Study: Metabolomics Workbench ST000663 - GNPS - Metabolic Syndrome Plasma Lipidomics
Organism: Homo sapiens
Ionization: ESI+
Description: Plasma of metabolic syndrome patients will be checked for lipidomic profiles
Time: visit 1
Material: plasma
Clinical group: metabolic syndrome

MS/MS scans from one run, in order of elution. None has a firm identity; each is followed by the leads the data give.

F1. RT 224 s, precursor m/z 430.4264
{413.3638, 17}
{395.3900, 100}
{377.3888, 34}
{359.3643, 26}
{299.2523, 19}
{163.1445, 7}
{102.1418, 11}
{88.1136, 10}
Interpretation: Ion formula C26H56NO3+; adduct and structure open. This scan alone may not settle the call.

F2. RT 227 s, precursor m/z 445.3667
{445.3687, 100} C29H49O3+ precursor
{428.1342, 26}
{427.3603, 28} C29H47O2+
{426.9765, 8}
{410.3353, 7}
{403.3567, 11} C27H47O2+
{385.2052, 7}
{385.0058, 7}
{361.1014, 7}
{357.0522, 10}
{341.0222, 10}
{315.0099, 6}
{296.9893, 9}
{280.9787, 6}
{237.1622, 90} C18H21+
{236.9435, 4}
{235.1555, 17}
{235.1492, 9} C18H19+
{223.0477, 4}
{222.1391, 12} C17H18+•
{209.1327, 4} C16H17+
{209.1164, 4} C12H17O3+
{208.1257, 4}
{207.1190, 4}
{207.1032, 8} C12H15O3+
{195.1192, 16}
{181.1035, 4}
{181.0836, 5}
{167.0675, 20}
{135.0820, 8}
{131.0909, 11}
{119.0832, 4}
Interpretation: Ion formula probably C29H49O3+.

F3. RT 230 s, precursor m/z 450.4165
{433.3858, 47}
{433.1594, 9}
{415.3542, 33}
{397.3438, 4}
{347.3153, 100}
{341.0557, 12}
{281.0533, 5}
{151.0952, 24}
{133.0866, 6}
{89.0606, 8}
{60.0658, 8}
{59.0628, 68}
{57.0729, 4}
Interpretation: By mass alone: 133.0866 C6H13O3+, 89.0606 C4H9O2+.

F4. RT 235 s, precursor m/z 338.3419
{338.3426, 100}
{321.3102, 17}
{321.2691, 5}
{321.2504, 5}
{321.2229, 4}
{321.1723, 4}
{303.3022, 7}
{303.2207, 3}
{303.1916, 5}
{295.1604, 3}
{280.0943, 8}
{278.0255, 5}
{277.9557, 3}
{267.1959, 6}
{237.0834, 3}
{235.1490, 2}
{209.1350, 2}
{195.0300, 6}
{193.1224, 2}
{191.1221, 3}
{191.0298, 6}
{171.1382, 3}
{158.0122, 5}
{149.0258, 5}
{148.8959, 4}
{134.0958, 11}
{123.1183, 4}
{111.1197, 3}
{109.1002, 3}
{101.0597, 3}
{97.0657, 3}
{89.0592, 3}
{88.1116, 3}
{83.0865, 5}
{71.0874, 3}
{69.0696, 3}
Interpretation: Ion formula probably C22H44NO+. This spectrum alone may not be enough to confirm it.

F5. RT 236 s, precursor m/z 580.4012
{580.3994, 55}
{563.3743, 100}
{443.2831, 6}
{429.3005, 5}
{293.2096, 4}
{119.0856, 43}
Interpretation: Neutral losses: NH3 to 563.3743. By mass alone: 119.0856 C9H11+.

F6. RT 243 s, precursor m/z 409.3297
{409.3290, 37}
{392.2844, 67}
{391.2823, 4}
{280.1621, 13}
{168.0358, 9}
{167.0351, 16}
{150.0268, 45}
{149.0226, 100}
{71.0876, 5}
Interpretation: Ion formula probably C23H46NaO4+. This ion alone may not settle the call.

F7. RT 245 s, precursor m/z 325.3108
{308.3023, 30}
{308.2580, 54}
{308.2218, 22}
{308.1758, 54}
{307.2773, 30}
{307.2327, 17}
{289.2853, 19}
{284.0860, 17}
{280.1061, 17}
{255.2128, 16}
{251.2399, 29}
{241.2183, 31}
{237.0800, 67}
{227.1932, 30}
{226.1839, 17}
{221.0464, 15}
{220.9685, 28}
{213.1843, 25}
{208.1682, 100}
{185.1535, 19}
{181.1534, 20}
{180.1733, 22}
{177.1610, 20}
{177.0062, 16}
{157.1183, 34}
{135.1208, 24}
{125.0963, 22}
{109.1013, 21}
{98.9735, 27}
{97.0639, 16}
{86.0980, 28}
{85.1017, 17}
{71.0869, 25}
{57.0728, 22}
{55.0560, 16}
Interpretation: By mass alone: 109.1013 C8H13+, 85.1017 C6H13+.

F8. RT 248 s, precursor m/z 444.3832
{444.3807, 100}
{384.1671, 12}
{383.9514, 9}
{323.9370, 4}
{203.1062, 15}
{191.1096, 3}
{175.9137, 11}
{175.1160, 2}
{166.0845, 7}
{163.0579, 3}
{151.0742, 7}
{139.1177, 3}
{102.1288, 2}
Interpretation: Ion formula probably C29H50NO2+. This scan alone may not settle the call.

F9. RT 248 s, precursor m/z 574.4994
{557.4694, 65}
{539.4656, 43} C33H63O5+
{521.4492, 17}
{465.4330, 34} C30H57O3+
{437.4343, 100} C29H57O2+
{419.4247, 43}
{401.4179, 9}
{353.3433, 5} C23H45O2+
{311.2950, 6} C20H39O2+
{283.2694, 5}
{279.2381, 4}
{269.2486, 6} C17H33O2+
{255.2357, 5}
{237.2347, 4}
{185.1540, 7} C11H21O2+
{161.1327, 12} C12H17+
{149.1318, 7} C11H17+
Interpretation: Ion formula probably C33H68NO6+. This scan alone may not settle the call.

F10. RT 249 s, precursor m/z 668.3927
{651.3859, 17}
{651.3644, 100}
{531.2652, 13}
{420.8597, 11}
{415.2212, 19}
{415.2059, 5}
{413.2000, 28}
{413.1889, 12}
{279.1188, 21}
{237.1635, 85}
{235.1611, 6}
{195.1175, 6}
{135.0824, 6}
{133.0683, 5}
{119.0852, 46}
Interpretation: Neutral losses: NH3 to 651.3644. By mass alone: 119.0852 C9H11+.

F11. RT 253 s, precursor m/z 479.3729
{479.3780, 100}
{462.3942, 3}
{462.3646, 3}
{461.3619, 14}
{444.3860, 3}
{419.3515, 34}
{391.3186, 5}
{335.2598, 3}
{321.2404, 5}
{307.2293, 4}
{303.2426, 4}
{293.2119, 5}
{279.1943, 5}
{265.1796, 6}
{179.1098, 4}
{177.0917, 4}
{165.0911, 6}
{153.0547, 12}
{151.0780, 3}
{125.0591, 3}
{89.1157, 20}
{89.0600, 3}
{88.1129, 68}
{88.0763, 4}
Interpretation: Neutral losses: H2O to 461.3619, C2H4O2 to 419.3515. By mass alone: 88.1129 C5H14N+, 88.0763 C4H10NO+.

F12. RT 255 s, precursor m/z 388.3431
{371.3155, 100} C22H43O4+
{371.2267, 5}
{259.1902, 27} C14H27O4+
{241.1794, 19}
{147.0654, 22} C6H11O4+
{129.0548, 80} C6H9O3+
{111.0444, 19} C6H7O2+
{101.0608, 14} C5H9O2+
{71.0872, 6}
{57.0725, 4}
Interpretation: Likely Di(2-ethylhexyl) adipate, CCCCC(CC)COC(=O)CCCCC(=O)OCC(CC)CCCC or a close isomer (C22H42O4, [M+NH4]+). Likely class: Fatty Acyls.
Chance of each structure for C22H42O4 [M+NH4]+: 45% Di(2-ethylhexyl) adipate, CCCCC(CC)COC(=O)CCCCC(=O)OCC(CC)CCCC | 7% Dioctyl adipate, CCCCCCCCOC(=O)CCCCC(=O)OCCCCCCCC | 48% other

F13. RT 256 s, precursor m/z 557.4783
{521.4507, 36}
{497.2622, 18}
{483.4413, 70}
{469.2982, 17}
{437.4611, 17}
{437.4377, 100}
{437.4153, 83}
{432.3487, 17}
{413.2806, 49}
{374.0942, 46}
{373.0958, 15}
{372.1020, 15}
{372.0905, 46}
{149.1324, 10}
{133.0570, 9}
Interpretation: Ion formula probably C33H65O6+. This scan alone may not settle the call.

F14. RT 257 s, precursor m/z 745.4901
{745.4884, 81} C44H65N4O6+ precursor
{728.4624, 14} C44H62N3O6+
{219.1743, 100} C15H23O+
{163.1114, 5} C11H15O+
Interpretation: [M+NH4]+ of C44H61N3O6; best candidate, uncertain: CC(C)(C)c1cc(Cn2c(=O)n(Cc3cc(C(C)(C)C)c(O)c(C(C)(C)C)c3)c(=O)n(Cc3cc(C(C)(C)C)c(O)c(C(C)(C)C)c3)c2=O)ccc1O. Likely class: Benzene and substituted derivatives.
Chance of each structure for C44H61N3O6 [M+NH4]+: 67% CC(C)(C)c1cc(Cn2c(=O)n(Cc3cc(C(C)(C)C)c(O)c(C(C)(C)C)c3)c(=O)n(Cc3cc(C(C)(C)C)c(O)c(C(C)(C)C)c3)c2=O)ccc1O | 33% other

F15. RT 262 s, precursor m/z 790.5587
{790.5558, 100} C42H81NO10P+ precursor
{772.5467, 43} C42H79NO9P+
{756.5515, 29}
{754.5402, 3} C42H77NO8P+
{702.4680, 2} C37H69NO9P+
{400.3780, 9} C24H50NO3+
{184.0732, 31} C5H15NO4P+
Interpretation: Ion formula probably C42H81NO10P+.

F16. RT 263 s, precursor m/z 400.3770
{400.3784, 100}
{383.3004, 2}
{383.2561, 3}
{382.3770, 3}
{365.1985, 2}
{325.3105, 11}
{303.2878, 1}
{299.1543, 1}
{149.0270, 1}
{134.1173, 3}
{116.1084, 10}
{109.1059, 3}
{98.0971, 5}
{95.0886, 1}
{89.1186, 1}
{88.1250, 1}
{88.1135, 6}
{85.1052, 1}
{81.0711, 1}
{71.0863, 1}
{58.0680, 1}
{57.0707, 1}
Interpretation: Ion formula probably C24H50NO3+. This scan alone may not settle the call.
